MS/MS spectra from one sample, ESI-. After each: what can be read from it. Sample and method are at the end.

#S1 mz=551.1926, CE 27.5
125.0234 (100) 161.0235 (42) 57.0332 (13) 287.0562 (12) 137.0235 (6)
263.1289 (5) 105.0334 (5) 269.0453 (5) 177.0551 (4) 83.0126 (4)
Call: No formula scored well. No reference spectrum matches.

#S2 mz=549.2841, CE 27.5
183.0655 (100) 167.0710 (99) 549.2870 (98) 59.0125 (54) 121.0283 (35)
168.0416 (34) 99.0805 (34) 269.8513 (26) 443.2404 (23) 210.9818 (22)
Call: Low-mass fragments fit 168.0416 C6H6N3O3-. No formula scored well. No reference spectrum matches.

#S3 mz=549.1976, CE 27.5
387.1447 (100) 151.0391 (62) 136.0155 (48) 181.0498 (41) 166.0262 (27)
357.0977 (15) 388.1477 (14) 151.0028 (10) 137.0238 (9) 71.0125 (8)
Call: Mass differences fit C6H10O5 to 387.1447. Low-mass fragments fit 166.0262 C6H4N3O3-. No formula scored well. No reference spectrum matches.

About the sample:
Species named by the depositors: Morella rubra
Instrument: Q Exactive
Project: Reference metabolome of Morella rubra, several tissues, redundant spectra removed
